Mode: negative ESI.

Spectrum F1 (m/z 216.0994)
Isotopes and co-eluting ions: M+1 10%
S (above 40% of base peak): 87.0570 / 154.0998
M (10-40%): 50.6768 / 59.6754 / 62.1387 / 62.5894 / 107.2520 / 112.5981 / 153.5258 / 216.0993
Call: Composition C8H14N3O4-; not identified further. This scan alone may not settle the call. It comes off at 13.0 min. Collision energy 53.

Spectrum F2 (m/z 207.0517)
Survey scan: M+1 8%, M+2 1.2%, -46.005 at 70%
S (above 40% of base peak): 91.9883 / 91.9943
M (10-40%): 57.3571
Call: Best ion formula, uncertain: C7H11O7-. This scan alone may not settle the call. Some main peaks are unassigned, so the spectrum may be mixed. It comes off at 13.0 min. Collision energy 53.

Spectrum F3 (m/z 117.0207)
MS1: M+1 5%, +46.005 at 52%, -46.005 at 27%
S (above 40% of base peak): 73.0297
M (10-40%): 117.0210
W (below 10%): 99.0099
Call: Composition C5HN4-; not identified further. Another ion of the same compound would help confirm this. It comes off at 13.1 min. Collision energy 53.

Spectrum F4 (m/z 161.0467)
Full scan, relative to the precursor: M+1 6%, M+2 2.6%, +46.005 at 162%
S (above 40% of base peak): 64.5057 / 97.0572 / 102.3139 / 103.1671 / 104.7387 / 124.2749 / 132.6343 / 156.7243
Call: Best ion formula, uncertain: C7H5N4O-. Another ion of the same compound would help confirm this. Some main peaks are unassigned, so the spectrum may be mixed. It comes off at 13.1 min. Collision energy 53.

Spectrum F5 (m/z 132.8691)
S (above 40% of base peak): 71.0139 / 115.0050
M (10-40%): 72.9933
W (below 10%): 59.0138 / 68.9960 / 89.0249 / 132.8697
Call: No confident formula. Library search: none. The spectrum may be mixed. It comes off at 13.1 min. Collision energy 53.

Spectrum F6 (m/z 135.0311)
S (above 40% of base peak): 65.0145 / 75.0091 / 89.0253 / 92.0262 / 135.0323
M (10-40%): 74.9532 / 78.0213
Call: Composition C5H3N4O-; not identified further. The spectrum may be mixed. It comes off at 13.1 min. Collision energy 53.

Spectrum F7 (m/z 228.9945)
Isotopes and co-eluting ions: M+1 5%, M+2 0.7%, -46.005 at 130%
S (above 40% of base peak): 68.9957 [CF3-]
M (10-40%): 112.9868
W (below 10%): 182.9894 [C3HF6O2-]
Call: Best ion formula, uncertain: C4H3F6O4-. (p = 0.84). It comes off at 13.1 min. Collision energy 53.

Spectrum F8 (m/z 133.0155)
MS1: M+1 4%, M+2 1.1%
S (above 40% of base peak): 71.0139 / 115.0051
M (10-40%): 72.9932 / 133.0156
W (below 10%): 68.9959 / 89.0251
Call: Best ion formula, uncertain: C5HN4O-. This scan alone may not settle the call. It comes off at 13.1 min. Collision energy 53.

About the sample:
Species: Mus musculus
Acquired on: Thermo Q Exactive Orbitrap
Preparation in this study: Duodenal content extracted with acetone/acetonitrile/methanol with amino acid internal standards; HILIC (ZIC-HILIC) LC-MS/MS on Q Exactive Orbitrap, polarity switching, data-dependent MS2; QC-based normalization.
Sample metadata: treatment: vehicle (saline); material: duodenum intestinal content; time: 4 h after injection; sample source: Intestinal content; chromatography: HILIC; Merck SeQuant ZIC-HILIC (150 x 2.1 mm, 5 µm)
Project: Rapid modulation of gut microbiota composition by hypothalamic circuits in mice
